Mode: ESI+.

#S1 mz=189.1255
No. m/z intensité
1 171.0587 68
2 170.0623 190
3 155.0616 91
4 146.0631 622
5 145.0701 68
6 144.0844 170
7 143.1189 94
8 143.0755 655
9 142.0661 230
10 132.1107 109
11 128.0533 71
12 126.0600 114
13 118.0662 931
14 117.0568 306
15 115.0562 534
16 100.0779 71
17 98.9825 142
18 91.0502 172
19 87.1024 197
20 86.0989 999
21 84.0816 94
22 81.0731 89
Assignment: Ion formula probably C8H17N2O3+. This scan alone may not settle the call. Some main peaks are unassigned, so the spectrum may be mixed. Retention time: 1.2 min.

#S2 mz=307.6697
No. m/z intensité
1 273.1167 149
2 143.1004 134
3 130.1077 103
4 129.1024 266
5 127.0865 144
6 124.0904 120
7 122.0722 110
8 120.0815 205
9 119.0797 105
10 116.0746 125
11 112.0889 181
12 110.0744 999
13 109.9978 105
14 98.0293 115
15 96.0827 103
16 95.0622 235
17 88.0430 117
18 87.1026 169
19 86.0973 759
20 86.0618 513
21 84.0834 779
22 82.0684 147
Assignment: By mass alone: 86.0973 C5H12N+. Retention time: 2.3 min.

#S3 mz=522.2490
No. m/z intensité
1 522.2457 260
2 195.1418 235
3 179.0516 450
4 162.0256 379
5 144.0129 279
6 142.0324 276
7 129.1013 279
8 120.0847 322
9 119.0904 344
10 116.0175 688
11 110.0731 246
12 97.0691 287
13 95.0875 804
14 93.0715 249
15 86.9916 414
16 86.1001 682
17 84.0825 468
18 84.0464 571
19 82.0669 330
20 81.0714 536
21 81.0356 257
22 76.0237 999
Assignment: By mass alone: 93.0715 C7H9+, 84.0825 C5H10N+, 82.0669 C5H8N+, 81.0714 C6H9+. Retention time: 2.5 min.

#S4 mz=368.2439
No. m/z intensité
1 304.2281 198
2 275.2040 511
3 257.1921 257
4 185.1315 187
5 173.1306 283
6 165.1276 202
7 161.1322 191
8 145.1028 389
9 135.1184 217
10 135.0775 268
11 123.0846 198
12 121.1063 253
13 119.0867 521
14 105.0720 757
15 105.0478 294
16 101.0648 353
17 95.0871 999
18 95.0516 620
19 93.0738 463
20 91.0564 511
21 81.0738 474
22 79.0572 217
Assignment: C20H34NO5+; most likely C20H30O5 as [M+NH4]+. No structure assigned. Some main peaks are unassigned, so the spectrum may be mixed. Retention time: 2.8 min.

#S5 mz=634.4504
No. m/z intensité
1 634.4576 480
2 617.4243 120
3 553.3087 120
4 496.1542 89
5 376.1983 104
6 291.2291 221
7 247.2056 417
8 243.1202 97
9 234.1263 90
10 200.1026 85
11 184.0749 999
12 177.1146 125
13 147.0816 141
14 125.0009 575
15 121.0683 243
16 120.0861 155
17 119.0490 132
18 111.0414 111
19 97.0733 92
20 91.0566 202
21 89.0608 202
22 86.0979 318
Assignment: Mass differences fit NH3 to 617.4243. By mass alone: 89.0608 C4H9O2+, 86.0979 C5H12N+. Retention time: 3.7 min.

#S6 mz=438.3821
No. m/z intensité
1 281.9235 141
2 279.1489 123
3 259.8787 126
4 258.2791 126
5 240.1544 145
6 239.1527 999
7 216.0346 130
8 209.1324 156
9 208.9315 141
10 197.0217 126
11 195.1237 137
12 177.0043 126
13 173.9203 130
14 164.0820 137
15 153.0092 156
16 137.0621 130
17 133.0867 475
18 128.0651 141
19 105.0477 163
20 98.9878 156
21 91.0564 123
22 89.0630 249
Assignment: The ion is C23H52NO6+. This scan alone may not settle the call. Retention time: 3.9 min.

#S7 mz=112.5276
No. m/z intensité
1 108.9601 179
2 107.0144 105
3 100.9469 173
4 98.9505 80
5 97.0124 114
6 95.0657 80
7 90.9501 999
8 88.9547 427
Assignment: Likely inorganic or metal-containing ion. Confidence 0.80. Retention time: 7.0 min.

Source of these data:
Source: Mus musculus
Acquired on: maXis
Preparation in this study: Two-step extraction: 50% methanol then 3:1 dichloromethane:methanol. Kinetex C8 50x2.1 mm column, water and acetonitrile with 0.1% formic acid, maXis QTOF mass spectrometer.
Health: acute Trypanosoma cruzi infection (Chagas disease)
Material: heart tissue
Data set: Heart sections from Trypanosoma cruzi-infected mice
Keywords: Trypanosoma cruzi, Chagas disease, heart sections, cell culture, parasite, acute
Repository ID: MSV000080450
